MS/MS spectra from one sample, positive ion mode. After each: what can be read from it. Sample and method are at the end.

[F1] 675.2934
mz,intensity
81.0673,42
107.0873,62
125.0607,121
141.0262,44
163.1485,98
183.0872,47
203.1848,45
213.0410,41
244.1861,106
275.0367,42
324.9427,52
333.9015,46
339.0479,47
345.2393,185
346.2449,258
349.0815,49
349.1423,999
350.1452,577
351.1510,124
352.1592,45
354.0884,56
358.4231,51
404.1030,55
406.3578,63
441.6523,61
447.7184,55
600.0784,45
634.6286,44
Composition C40H44NaO8+; not identified further. This ion alone may not settle the call. RT = 3.5 min

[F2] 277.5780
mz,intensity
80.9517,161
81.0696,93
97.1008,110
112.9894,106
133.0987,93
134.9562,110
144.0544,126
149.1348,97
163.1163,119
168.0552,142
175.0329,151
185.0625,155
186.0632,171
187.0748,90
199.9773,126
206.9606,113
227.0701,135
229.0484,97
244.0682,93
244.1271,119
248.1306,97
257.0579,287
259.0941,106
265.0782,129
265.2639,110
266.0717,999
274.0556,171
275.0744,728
No confident match or formula. RT = 3.9 min

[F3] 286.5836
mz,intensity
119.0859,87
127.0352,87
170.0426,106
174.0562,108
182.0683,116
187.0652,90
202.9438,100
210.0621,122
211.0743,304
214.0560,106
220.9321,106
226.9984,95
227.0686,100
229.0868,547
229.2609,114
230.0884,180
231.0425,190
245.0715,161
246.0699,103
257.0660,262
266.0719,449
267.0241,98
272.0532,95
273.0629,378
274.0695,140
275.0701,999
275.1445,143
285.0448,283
No confident match or formula. RT = 4.0 min

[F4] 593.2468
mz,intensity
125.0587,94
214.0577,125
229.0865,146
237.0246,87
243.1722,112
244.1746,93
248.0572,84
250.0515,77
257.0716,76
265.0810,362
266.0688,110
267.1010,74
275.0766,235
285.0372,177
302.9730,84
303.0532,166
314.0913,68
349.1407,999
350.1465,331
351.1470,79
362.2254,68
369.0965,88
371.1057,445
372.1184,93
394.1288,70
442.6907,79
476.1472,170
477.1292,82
Tentative formulas, best first: C30H38N2NaO9+ (93% of fragment height). RT = 4.0 min

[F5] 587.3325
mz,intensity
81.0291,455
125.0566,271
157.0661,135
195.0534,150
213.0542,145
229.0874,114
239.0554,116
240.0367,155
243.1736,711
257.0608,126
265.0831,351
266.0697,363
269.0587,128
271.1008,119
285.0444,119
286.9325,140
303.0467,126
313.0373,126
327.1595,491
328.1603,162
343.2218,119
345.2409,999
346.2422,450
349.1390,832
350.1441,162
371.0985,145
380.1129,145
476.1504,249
C35H48NaO6+; most likely C35H48O6 as [M+Na]+. No structure assigned. This scan alone may not settle the call. RT = 4.7 min.
Annotated peaks: 349.1390 C20H22NaO4+; 327.1595 C20H23O4+; 265.0831 C15H14NaO3+; 243.1736 C17H23O+; 239.0554 C11H11O6+; 213.0542 C13H9O3+; 125.0566 C5H10NaO2+

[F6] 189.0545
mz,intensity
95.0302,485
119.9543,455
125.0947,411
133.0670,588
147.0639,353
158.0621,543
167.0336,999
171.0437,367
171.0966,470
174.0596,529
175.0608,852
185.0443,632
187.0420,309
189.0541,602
Tentative composition C11H9O3+. Much of the strong signal is not assigned to this ion. RT = 4.7 min

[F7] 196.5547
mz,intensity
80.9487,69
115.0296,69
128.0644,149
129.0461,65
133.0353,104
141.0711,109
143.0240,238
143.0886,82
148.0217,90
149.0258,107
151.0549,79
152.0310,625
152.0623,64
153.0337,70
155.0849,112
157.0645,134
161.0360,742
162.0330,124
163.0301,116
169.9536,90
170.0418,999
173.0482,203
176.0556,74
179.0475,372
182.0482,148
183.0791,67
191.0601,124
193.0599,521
No confident match or formula. RT = 4.7 min

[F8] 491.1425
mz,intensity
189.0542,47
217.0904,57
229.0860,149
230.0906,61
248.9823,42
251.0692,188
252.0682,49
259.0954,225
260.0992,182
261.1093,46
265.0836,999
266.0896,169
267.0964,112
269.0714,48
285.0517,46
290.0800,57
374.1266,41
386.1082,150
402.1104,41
Tentative formulas, best first: C24H24N2NaO8+ (90% of fragment height). RT = 5.1 min

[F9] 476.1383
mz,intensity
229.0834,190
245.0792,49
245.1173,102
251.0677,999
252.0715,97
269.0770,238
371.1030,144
Unassigned. RT = 5.1 min

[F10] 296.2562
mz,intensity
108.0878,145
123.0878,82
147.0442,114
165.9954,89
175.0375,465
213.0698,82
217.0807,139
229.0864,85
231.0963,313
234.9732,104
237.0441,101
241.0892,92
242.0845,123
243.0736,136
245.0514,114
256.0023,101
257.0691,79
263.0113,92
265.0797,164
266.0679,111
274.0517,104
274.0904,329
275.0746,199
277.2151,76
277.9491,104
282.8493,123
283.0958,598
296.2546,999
Composition C16H35NNaO2+; not identified further. This ion alone may not settle the call. Much of the strong signal is not assigned to this ion. RT = 5.2 min

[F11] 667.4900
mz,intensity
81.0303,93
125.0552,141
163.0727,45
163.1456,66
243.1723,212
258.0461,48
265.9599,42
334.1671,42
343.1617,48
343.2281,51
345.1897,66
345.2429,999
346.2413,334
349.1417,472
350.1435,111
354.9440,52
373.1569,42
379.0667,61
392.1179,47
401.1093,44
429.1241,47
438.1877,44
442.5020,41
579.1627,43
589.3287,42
Tentative composition C40H68NaO6+. RT = 5.5 min.
Annotated peaks: 345.2429 C22H33O3+; 343.2281 C22H31O3+; 243.1723 C15H24NaO+; 163.0727 C8H12NaO2+; 81.0303 C3H6NaO+

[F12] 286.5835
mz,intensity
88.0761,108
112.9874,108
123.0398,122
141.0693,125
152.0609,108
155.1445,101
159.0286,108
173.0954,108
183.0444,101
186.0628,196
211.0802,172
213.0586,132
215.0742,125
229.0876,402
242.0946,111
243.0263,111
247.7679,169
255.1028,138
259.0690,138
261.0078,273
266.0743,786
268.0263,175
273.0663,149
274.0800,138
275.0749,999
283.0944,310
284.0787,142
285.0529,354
Unknown. RT = 5.6 min

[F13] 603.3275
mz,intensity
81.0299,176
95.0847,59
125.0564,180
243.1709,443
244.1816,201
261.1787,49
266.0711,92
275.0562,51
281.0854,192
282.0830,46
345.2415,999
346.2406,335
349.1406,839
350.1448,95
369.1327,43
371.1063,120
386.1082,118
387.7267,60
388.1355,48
Low-mass fragments fit 95.0847 C7H11+. Tentative formulas, best first: C32H47N2O9+ (87% of fragment height). RT = 6.1 min

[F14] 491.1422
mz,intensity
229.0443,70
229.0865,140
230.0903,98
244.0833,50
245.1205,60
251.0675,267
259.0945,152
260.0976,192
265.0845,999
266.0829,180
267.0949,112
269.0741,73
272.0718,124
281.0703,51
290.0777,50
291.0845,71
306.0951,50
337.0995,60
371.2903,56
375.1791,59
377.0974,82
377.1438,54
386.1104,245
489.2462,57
Tentative formulas, best first: C24H24N2NaO8+ (87% of fragment height). RT = 6.1 min

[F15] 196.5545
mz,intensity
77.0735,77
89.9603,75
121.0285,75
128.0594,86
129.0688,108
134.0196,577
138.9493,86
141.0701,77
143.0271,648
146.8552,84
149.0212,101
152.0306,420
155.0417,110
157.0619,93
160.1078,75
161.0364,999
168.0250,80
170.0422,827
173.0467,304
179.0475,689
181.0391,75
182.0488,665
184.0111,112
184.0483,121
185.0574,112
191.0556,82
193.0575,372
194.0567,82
No annotation. RT = 6.4 min

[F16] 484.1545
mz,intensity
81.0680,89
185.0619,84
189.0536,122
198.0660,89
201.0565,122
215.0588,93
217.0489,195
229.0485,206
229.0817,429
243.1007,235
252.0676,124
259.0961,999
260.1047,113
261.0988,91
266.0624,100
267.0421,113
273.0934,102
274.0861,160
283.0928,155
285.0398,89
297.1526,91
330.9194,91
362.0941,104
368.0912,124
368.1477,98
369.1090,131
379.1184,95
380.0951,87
Tentative formulas, best first: C24H26N3O6S+ (100% of fragment height). RT = 6.8 min

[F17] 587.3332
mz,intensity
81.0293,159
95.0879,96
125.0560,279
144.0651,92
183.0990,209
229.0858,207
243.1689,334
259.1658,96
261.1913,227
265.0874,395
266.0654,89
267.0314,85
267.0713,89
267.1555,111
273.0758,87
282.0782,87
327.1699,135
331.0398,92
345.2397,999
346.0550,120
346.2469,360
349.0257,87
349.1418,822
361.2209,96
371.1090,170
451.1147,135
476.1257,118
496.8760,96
Low-mass fragments fit 144.0651 C6H10NO3+. RT = 6.9 min

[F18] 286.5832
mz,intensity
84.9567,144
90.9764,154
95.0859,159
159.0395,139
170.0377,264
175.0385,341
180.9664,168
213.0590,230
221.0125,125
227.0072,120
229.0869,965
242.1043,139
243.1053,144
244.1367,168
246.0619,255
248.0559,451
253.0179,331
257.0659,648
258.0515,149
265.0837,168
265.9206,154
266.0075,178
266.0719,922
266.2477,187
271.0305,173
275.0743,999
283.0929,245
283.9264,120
Not annotated. RT = 6.9 min

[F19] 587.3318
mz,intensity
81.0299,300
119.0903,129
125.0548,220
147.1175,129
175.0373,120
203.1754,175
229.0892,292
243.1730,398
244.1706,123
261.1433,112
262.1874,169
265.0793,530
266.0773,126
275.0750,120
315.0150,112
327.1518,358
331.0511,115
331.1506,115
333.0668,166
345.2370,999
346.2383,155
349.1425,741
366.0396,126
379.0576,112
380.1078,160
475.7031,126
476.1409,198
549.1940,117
Tentative composition C35H48NaO6+. This scan alone may not settle the call. RT = 7.4 min

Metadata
Mass spectrometer: maXis 4G
Method: maXis 4G LC-MS
Run type: blank
Data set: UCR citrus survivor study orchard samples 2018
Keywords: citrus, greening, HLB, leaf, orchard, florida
